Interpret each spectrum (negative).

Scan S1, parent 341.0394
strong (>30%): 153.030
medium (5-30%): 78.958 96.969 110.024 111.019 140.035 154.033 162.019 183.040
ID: Fragments with one fitting formula: 111.019 C4H3N2O2-. Tentative formulas, best first: C9H14N2O10P- (score 0.36, explains 91%). Collision energy 50.

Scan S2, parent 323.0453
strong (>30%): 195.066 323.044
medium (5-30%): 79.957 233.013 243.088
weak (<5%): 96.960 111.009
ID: Precursor loses SO3 to 243.088. Tentative formulas, best first: C11H15O9S- (score 0.49, explains 87%); C12H11N4O5S- (score 0.12, explains 87%). Collision energy 20.

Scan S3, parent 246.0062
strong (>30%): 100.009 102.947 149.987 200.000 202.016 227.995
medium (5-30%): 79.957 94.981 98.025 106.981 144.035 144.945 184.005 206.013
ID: Precursor loses H2O to 227.995, CO2 to 202.016, CH2O2 to 200.000. Fragments with one fitting formula: 98.025 C4H4NO2-. Collision energy 40.

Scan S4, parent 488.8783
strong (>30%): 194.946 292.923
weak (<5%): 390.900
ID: Likely inorganic or metal-containing ion. A better scan would help confirm this. Confidence 0.78. Collision energy 10.

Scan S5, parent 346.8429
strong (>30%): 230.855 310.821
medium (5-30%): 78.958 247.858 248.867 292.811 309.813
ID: Likely inorganic or metal-containing ion. A better scan would help confirm this. Confidence 0.78. Collision energy 50.

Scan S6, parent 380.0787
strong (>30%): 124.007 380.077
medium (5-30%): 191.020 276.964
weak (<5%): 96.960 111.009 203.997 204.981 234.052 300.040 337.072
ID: Tentative composition C12H18N3O9S-. Confidence 0.70. Collision energy 20.
Peak assignments: 96.960 = HO4S- | 111.009 = C5H3O3- | 124.007 = C2H6NO3S- | 191.020 = C6H7O7- | 203.997 = C6H6NO5S- | 204.981 = C6H5O6S- | 234.052 = C10H8N3O4- | 300.040 = C8H14NO9S- (C4H4N2 lost) | 337.072 = C11H17N2O8S- (HNCO lost) | 380.077 = precursor
Ranked candidates for C12H19N3O9S [M-H]-: O=c1[nH]c(=O)n(C2OC(CO)C(O)C2O)cc1CNCCS(=O)(=O)O: 31% | something else: 69%

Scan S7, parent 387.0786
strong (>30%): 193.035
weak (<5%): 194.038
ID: Possibly a dimer of the ion at 193.035. Tentative formulas, best first: C16H21O7P2- (score 0.29, explains 100%). Collision energy 10.

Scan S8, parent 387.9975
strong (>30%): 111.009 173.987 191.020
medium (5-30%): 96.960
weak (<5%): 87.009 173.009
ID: Fragments with one fitting formula: 111.009 C5H3O3-. Tentative formulas, best first: C13H10NO11S- (score 0.14, explains 97%). Collision energy 25.

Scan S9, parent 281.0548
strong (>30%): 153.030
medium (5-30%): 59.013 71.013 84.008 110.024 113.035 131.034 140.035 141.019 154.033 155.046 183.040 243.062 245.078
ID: Precursor loses HCl to 245.078. Fragments with one fitting formula: 113.035 C4H5N2O2-, 84.008 C3H2NO2-, 71.013 C3H3O2-, 59.013 C2H3O2-. Tentative formulas, best first: C8H14N2O7P- (score 0.17, explains 76%). Collision energy 30.

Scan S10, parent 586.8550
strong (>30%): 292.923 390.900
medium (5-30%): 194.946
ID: Likely inorganic or metal-containing ion. Confidence 0.80. Collision energy 10.

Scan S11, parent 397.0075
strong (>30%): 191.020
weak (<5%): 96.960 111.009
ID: Tentative formulas, best first: C16H13O8S2- (score 0.11, explains 100%). Collision energy 15.

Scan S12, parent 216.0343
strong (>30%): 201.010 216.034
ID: Tentative composition C8H10NO4S-. Confidence 0.85. Collision energy 20.
Peak assignments: 201.010 = C7H7NO4S-• | 216.034 = precursor

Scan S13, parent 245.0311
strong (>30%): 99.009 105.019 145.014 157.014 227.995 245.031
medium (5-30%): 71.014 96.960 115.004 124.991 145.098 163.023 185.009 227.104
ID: Precursor loses C2H4O2 to 185.009. Fragments with one fitting formula: 115.004 C4H3O4-, 105.019 C3H5O4-, 99.009 C4H3O3-, 71.014 C3H3O2-. Collision energy 20.

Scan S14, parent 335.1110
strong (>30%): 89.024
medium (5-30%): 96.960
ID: Fragments with one fitting formula: 89.024 C3H5O3-. Often a marker: 89.024 (lactate); isomers are possible. Tentative formulas, best first: C12H19N2O9- (score 0.29, explains 82%); C13H23N2O4S2- (score 0.25, explains 100%). Collision energy 25.

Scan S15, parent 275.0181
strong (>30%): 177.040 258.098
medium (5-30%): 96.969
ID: Tentative composition C6H12O10P-. Much of the strong signal is not assigned to this ion. Collision energy 10.

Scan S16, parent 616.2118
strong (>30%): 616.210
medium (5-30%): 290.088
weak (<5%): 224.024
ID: Tentative composition C23H38NO18-. Confidence 0.67. Collision energy 15.
Peak assignments: 290.088 = C11H16NO8- | 616.210 = precursor
Ranked candidates for C23H39NO18 [M-H]-: CC(=O)NC1C(O)CC(OC2CC(OC3C(CO)OC(O)C(O)C3O)OC(CO)C2O)(C(=O)O)OC1C(O)C(O)CO: 16% | CC(=O)NC1C(O)CC(OC2C(O)C(CO)OC(OC3C(CO)OCC(O)C3O)C2O)(C(=O)O)OC1C(O)C(O)CO: 10% | CC(=O)NC1C(O)CC(OC2C(O)C(CO)OC(OC3CC(O)OC(CO)C3O)C2O)(C(=O)O)OC1C(O)C(O)CO: 6% | CC(=O)NC1C(O)CC(OCC2OC(OC3C(O)CC(O)OC3CO)C(O)C(O)C2O)(C(=O)O)OC1C(O)C(O)CO: 4% | something else: 64%

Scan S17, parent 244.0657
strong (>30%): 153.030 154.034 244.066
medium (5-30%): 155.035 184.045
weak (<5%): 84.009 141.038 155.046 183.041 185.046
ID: The ion is C9H11N2O6-. The selected precursor is its M+1 isotope peak. Collision energy 10.

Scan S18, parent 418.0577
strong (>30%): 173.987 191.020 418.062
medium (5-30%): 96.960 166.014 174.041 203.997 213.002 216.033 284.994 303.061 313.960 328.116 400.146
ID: Tentative formulas, best first: C14H16N3O10S- (score 0.31, explains 85%). Collision energy 10.

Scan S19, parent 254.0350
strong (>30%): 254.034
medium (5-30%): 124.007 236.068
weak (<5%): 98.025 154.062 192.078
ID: Ion C7H12NO7S-, likely [M-H]- of C7H13NO7S; structure open. Collision energy 10.

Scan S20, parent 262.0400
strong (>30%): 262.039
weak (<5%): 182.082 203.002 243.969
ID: Ion C9H12NO6S-, likely [M-H]- of C9H13NO6S; structure open. Likely class: Organic sulfuric acids and derivatives. Confidence 0.74. Collision energy 10.
Peak assignments: 182.082 = C9H12NO3- (SO3 lost) | 203.002 = C7H7O5S- (C2H5NO lost) | 262.039 = precursor
Ranked candidates for C9H13NO6S [M-H]-: epinephrine sulfate, CNCC(O)c1ccc(OS(=O)(=O)O)c(O)c1: 26% | CNCC(O)c1ccc(O)c(OS(=O)(=O)O)c1: 8% | something else: 66%

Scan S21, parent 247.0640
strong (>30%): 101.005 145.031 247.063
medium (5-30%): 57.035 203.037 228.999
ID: Precursor loses C6H10O4 to 101.005. Fragments with one fitting formula: 57.035 C3H5O-. Collision energy 30.

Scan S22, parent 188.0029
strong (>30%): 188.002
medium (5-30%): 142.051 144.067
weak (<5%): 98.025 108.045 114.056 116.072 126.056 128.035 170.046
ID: Precursor loses SO3 to 108.045. Fragments with one fitting formula: 128.035 C5H6NO3-, 98.025 C4H4NO2-. Collision energy 15.

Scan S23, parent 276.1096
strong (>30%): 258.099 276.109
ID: Ion C11H18NO7-, likely [M-H]- of C11H19NO7; structure open. Confidence 0.85. Collision energy 10.
Peak assignments: 258.099 = C11H16NO6- (H2O lost) | 276.109 = precursor

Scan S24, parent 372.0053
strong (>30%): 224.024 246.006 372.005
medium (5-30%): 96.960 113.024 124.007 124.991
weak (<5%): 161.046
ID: Fragments with one fitting formula: 113.024 C5H5O3-. Tentative formulas, best first: C10H14NO10S2- (score 0.11, explains 85%). Collision energy 15.

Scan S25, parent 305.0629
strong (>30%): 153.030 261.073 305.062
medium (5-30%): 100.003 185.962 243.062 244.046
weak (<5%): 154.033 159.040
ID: Precursor loses CO2 to 261.073. Tentative formulas, best first: C10H13N2O9- (score 0.79, explains 82%). Top candidate: [M-H]- of C10H14N2O9. If C10H13N2O9-: peaks explained: 261.073 C9H13N2O7-, 244.046 C9H10NO7-, 243.062 C9H11N2O6-, 159.040 C5H7N2O4-, 153.030 C6H5N2O3-, 100.003 C3H2NO3-. Collision energy 20.

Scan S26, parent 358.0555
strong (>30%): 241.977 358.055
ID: Likely inorganic or metal-containing ion. Confidence 0.80. Collision energy 10.

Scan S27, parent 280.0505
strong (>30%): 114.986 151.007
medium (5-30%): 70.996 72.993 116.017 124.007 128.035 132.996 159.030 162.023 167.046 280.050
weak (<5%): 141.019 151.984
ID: Tentative composition C9H14NO7S-. Another ion of the same compound would help confirm this. Confidence 0.73. Collision energy 20.
Peak assignments: 70.996 = C3H3S- | 72.993 = C2HO3- | 114.986 = C4H3O2S- | 116.017 = C4H6NOS- | 124.007 = C2H6NO3S- | 128.035 = C5H6NO3- | 132.996 = C4H5O3S- | 141.019 = C6H5O4- | 151.007 = C4H7O4S- | 151.984 = C2H2NO7- | 159.030 = C6H7O5- | 162.023 = C5H8NO3S- | 280.050 = precursor

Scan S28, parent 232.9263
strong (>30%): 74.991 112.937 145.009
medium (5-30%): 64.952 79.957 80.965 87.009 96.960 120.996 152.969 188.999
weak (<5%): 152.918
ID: Tentative composition C3H5O6S3-. Confidence 0.55. Collision energy 40.
Peak assignments: 64.952 = HS2- | 74.991 = C2H3OS- | 80.965 = HO3S- | 87.009 = C3H3O3- | 96.960 = HO4S- | 112.937 = HO3S2- | 120.996 = C3H5O3S- | 152.969 = C3H5O3S2- (SO3 lost)

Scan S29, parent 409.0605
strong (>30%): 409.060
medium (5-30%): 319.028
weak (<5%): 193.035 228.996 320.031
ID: Tentative formulas, best first: C18H17O9S- (score 0.79, explains 100%). Top candidate: [M-H]- of C18H18O9S. If C18H17O9S-: fragments: 319.028 C15H11O6S-, 193.035 C6H9O7-. Collision energy 10.

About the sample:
Study organism: Homo sapiens
Dataset: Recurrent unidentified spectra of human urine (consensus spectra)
